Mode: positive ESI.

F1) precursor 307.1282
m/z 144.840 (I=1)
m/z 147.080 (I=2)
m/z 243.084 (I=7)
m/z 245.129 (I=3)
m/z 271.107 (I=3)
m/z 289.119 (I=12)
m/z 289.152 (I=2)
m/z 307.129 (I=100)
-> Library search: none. No formula scored well. RT 1.8 min.

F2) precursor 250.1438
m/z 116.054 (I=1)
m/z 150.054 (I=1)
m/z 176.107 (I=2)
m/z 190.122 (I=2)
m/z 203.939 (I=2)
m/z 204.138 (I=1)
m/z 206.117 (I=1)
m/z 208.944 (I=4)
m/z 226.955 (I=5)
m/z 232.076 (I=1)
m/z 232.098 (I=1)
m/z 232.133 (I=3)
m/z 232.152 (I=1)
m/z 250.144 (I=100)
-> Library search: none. No formula scored well. RT 1.8 min.

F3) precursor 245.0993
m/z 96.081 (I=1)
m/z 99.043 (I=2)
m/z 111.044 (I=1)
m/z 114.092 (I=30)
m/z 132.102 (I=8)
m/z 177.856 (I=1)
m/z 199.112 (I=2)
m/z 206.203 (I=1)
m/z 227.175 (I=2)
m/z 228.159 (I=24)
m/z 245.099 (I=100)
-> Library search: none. No formula scored well. Low-mass fragments fit 114.092 C6H12NO+. RT 1.8 min.

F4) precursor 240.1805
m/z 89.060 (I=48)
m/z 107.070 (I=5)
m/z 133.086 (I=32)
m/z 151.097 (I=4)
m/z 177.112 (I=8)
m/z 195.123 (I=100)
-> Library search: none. No formula scored well. RT 1.8 min.

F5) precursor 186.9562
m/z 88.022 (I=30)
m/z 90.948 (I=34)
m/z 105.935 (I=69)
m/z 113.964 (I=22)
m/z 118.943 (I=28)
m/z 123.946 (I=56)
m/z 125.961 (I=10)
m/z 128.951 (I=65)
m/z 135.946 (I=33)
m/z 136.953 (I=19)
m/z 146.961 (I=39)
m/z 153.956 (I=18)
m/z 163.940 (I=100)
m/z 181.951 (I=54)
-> Reads as inorganic or metal-containing ion. RT 1.8 min.

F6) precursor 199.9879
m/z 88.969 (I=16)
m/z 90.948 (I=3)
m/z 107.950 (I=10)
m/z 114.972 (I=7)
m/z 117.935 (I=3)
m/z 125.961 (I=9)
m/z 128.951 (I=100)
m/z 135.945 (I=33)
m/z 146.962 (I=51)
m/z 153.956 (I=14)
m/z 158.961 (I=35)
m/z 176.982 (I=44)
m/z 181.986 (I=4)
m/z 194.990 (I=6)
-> Reads as inorganic or metal-containing ion. RT 1.8 min.

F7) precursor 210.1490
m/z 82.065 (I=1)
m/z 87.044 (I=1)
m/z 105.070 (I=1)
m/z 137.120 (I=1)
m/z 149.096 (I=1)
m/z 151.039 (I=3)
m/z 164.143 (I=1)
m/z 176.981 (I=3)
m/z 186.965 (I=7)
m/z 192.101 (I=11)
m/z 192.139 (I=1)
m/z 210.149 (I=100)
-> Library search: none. No formula scored well. Low-mass fragments fit 164.143 C11H18N+, 105.070 C8H9+, 87.044 C4H7O2+, 82.065 C5H8N+. RT 1.9 min.

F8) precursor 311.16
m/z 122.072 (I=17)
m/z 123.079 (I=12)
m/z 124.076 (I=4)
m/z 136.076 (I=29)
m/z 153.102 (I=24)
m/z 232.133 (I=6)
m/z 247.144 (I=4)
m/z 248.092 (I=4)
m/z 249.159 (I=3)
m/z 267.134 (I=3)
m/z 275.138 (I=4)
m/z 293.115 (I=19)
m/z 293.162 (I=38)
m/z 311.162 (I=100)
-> Reads as metal adduct ion. RT 1.9 min.

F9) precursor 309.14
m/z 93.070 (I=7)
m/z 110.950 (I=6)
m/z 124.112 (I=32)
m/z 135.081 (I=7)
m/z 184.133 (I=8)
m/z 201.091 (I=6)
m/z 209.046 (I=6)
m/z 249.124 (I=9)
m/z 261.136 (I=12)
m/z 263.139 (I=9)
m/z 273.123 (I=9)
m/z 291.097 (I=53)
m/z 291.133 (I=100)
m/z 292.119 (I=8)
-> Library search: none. No formula scored well. Low-mass fragments fit 93.070 C7H9+. RT 2.0 min.

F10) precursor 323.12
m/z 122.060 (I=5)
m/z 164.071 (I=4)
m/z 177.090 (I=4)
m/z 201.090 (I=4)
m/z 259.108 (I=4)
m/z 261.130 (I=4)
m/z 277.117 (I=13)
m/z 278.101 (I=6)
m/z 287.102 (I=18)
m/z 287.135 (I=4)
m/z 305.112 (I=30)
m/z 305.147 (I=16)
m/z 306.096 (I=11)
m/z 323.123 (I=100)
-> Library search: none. No formula scored well. Low-mass fragments fit 122.060 C7H8NO+. RT 2.0 min.

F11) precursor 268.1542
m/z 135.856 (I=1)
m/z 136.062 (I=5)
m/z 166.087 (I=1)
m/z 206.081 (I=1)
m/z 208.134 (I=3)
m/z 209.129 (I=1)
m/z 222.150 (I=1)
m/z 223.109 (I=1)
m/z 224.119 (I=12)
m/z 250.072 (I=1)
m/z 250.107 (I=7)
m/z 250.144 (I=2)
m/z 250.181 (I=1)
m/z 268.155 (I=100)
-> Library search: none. No formula scored well. Low-mass fragments fit 166.087 C9H12NO2+, 136.062 C5H6N5+. Possible markers: 136.062 (protonated adenine). RT 2.1 min.

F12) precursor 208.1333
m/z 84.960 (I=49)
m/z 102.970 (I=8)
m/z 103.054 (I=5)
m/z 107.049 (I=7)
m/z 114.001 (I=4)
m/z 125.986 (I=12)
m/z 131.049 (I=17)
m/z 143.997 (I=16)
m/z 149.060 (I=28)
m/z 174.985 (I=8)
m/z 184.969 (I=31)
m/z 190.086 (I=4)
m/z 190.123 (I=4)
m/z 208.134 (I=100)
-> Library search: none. No formula scored well. Low-mass fragments fit 107.049 C7H7O+, 103.054 C8H7+. RT 2.1 min.

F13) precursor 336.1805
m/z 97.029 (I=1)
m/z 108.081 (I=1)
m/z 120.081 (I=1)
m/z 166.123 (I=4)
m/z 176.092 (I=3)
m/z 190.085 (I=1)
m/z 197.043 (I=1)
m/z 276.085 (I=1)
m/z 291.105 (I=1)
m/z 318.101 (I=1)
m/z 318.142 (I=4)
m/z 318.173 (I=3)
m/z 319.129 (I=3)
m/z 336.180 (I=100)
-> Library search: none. No formula scored well. Low-mass fragments fit 166.123 C10H16NO+, 120.081 C8H10N+, 108.081 C7H10N+, 97.029 C5H5O2+. Possible markers: 120.081 (phenylalanine immonium). RT 2.1 min.

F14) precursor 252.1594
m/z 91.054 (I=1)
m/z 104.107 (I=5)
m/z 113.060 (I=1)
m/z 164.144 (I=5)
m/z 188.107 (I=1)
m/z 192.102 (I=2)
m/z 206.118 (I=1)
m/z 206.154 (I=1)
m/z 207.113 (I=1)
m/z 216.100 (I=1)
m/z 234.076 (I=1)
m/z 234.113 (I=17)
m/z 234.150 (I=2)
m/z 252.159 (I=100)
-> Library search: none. No formula scored well. Low-mass fragments fit 164.144 C11H18N+, 104.107 C5H14NO+, 91.054 C7H7+. Possible markers: 104.107 (choline). RT 2.1 min.

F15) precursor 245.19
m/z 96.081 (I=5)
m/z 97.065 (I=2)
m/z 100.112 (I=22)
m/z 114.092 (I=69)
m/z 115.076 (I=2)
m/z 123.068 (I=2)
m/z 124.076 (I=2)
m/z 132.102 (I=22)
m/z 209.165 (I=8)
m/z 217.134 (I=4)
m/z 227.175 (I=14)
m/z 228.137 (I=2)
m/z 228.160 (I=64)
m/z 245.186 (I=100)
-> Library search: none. No formula scored well. RT 2.2 min.

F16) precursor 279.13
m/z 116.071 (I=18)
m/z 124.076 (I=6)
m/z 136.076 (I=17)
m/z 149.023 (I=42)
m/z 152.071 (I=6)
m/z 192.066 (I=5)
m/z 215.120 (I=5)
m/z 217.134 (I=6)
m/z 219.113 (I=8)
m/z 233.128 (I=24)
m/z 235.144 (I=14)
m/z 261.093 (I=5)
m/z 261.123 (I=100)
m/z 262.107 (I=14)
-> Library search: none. No formula scored well. Low-mass fragments fit 136.076 C8H10NO+, 124.076 C7H10NO+, 116.071 C5H10NO2+. Possible markers: 136.076 (tyrosine immonium). RT 2.2 min.

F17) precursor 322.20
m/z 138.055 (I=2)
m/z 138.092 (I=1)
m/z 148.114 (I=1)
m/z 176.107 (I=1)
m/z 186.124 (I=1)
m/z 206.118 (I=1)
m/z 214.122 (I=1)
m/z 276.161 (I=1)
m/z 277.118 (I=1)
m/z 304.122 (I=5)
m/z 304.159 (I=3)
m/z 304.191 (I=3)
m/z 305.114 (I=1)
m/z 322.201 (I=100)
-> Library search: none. No formula scored well. Low-mass fragments fit 138.055 C7H8NO2+. RT 2.2 min.

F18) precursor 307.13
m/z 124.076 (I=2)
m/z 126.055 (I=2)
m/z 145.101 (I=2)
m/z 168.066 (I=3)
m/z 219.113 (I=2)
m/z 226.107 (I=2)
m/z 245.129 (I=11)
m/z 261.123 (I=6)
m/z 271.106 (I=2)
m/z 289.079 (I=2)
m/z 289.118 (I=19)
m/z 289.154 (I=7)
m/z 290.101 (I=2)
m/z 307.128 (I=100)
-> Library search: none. No formula scored well. Low-mass fragments fit 168.066 C8H10NO3+, 145.101 C11H13+, 126.055 C6H8NO2+, 124.076 C7H10NO+. RT 2.2 min.

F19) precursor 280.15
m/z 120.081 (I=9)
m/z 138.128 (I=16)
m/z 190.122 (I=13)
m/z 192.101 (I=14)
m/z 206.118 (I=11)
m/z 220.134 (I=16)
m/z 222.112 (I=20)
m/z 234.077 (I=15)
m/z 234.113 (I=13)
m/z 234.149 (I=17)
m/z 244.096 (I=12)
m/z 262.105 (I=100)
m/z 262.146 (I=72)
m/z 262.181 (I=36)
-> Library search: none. No formula scored well. Low-mass fragments fit 138.128 C9H16N+, 120.081 C8H10N+. RT 2.2 min.

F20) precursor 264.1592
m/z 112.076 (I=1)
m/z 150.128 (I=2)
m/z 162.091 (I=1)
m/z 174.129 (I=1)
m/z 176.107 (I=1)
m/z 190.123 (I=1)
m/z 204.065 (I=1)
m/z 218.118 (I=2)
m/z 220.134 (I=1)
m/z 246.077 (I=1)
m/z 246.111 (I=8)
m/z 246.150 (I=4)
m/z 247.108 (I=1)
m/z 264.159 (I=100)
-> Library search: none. No formula scored well. Low-mass fragments fit 150.128 C10H16N+, 112.076 C6H10NO+. RT 2.3 min.

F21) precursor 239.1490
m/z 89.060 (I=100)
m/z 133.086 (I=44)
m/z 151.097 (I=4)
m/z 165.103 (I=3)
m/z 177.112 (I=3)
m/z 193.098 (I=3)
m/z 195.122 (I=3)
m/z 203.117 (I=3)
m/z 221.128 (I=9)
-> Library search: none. No formula scored well. Low-mass fragments fit 133.086 C6H13O3+, 89.060 C4H9O2+. Possible markers: 133.086 (polyethylene glycol unit), 89.060 (polyethylene glycol unit). RT 2.3 min.

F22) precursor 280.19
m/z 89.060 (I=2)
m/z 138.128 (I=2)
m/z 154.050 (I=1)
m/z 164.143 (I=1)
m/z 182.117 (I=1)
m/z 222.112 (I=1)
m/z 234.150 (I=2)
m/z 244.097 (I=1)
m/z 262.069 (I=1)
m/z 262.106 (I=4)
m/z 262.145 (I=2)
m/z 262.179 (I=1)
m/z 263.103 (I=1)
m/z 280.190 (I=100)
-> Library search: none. No formula scored well. Low-mass fragments fit 164.143 C11H18N+, 154.050 C7H8NO3+, 138.128 C9H16N+, 89.060 C4H9O2+. Possible markers: 89.060 (polyethylene glycol unit). RT 2.3 min.

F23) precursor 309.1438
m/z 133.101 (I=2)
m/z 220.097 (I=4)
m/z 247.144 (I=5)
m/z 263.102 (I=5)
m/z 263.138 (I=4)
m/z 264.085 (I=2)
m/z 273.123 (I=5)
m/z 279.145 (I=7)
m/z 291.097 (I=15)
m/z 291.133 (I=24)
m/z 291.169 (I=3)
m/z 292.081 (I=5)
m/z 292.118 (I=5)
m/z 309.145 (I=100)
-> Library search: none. No formula scored well. Low-mass fragments fit 133.101 C10H13+. RT 2.3 min.

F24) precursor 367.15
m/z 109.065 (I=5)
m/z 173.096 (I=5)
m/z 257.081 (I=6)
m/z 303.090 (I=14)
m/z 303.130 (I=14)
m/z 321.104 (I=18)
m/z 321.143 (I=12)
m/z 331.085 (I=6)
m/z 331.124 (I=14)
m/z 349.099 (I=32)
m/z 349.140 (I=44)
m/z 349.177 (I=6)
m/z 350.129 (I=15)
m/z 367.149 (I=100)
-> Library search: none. No formula scored well. Low-mass fragments fit 109.065 C7H9O+. RT 2.3 min.

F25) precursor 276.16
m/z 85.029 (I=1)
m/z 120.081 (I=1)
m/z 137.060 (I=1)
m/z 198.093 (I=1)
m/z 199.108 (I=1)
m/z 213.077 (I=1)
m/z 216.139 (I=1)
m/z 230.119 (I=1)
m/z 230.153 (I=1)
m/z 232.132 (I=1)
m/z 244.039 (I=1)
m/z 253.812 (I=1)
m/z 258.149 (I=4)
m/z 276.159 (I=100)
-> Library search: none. No formula scored well. Low-mass fragments fit 137.060 C8H9O2+, 120.081 C8H10N+, 85.029 C4H5O2+. RT 2.4 min.

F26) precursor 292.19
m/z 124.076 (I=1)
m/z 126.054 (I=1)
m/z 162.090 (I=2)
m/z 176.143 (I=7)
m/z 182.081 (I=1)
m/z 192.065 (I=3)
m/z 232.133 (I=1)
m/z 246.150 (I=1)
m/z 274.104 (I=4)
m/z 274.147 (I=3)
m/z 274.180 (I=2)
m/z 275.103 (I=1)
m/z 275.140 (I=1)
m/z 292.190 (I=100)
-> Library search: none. No formula scored well. Low-mass fragments fit 124.076 C7H10NO+. RT 2.4 min.

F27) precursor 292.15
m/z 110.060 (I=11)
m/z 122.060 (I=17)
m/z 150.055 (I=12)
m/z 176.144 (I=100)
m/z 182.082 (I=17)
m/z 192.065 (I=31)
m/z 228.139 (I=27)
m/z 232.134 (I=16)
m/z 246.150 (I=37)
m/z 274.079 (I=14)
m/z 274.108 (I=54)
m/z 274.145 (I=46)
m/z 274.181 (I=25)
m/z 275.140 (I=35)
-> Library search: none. No formula scored well. Low-mass fragments fit 122.060 C7H8NO+, 110.060 C6H8NO+. RT 2.4 min.

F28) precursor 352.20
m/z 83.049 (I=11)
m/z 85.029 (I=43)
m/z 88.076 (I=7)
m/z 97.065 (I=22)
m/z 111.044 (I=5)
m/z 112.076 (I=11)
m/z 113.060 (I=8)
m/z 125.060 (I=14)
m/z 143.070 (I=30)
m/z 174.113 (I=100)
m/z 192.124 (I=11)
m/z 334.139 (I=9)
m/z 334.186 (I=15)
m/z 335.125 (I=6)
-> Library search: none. No formula scored well. Low-mass fragments fit 174.113 C8H16NO3+, 143.070 C7H11O3+, 125.060 C7H9O2+, 113.060 C6H9O2+, 112.076 C6H10NO+, 111.044 C6H7O2+, 97.065 C6H9O+, 88.076 C4H10NO+, 85.029 C4H5O2+, 83.049 C5H7O+. RT 2.4 min.

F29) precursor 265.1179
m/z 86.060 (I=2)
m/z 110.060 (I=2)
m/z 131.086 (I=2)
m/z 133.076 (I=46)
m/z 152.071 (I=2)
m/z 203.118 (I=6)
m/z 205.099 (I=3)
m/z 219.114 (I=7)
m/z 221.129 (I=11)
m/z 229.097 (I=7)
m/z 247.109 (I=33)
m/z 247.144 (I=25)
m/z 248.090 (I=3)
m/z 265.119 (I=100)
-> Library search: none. No formula scored well. Low-mass fragments fit 152.071 C8H10NO2+, 133.076 C8H9N2+, 86.060 C4H8NO+. RT 2.4 min.

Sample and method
Source given for the study: environmental samples
Acquired on: Q Exactive
Material: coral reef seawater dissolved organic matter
Extract: PPL solid phase extraction
Setting: coral reef
Project: Coral Reef DOM - HRAMP
